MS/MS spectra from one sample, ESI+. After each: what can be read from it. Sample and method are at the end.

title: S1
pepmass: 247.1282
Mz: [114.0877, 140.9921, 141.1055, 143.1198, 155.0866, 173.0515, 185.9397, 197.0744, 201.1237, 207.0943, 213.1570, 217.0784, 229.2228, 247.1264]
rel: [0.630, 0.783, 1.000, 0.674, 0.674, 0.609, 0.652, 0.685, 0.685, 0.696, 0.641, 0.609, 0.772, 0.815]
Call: Mass differences fit CH2O2 to 201.1237. Retention time: 0.9 min.

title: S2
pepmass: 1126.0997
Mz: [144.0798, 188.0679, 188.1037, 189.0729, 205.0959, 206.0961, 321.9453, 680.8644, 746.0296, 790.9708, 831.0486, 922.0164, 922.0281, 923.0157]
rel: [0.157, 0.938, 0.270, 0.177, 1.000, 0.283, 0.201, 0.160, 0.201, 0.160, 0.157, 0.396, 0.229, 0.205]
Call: Mass differences fit C8H13NO5 to 923.0157. Fragments with one fitting formula: 144.0798 C10H10N+. Retention time: 1.1 min.

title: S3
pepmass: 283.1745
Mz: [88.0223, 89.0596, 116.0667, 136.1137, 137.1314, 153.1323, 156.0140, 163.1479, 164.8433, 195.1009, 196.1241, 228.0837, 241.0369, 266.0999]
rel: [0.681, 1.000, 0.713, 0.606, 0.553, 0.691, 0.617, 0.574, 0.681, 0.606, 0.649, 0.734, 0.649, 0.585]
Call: Fragments with one fitting formula: 89.0596 C4H9O2+. Commonly read as 89.0596 (polyethylene glycol unit), though other structures fit. Retention time: 1.3 min.

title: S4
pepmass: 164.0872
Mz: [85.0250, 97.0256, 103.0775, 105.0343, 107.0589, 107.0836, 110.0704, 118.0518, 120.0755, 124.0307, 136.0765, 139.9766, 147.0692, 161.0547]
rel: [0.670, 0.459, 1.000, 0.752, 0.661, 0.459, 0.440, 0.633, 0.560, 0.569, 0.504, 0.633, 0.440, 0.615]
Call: Unassigned. Retention time: 1.2 min.

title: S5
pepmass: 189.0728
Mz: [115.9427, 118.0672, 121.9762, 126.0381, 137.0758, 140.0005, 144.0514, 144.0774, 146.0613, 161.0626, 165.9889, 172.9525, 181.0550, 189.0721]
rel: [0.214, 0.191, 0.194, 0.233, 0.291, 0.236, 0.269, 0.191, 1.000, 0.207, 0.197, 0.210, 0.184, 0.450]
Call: Tentative composition C11H10NO2+. What was isolated is the M+1 isotope of that ion. Retention time: 1.1 min.

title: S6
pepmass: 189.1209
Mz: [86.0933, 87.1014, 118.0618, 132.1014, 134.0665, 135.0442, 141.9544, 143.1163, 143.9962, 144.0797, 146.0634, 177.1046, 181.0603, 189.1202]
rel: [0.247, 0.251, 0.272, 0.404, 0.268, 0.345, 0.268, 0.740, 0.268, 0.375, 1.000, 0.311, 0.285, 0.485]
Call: Mass differences fit CH2O2 to 143.1163. Retention time: 0.9 min.

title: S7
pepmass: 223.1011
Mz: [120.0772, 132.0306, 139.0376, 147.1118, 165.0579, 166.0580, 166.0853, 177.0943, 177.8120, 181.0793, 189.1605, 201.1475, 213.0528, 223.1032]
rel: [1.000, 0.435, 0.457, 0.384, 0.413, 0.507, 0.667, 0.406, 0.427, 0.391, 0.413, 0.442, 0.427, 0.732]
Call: Unassigned. Retention time: 1.0 min.

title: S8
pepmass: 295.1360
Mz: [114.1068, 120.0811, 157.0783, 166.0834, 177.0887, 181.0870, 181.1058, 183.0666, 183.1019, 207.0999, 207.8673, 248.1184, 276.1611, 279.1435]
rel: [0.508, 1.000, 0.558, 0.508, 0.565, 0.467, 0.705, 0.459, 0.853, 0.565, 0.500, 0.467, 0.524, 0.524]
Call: No confident match or formula. Retention time: 1.1 min.

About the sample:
Organism or sample type: Homo sapiens
Instrument: maXis
Study design: Forensic study of skin chemistry from swabs of volunteers' hands (fingers and palm) and of their personal objects such as phones, keys and wallets. Samples come from many healthy volunteers, analysed by LC-MS/MS.
Sample metadata: extract: ethanol-water (1:1); method: C18 reverse phase, ESI positive, maXis Impact HD; material: skin swab, middle finger; clinical group: healthy
Project: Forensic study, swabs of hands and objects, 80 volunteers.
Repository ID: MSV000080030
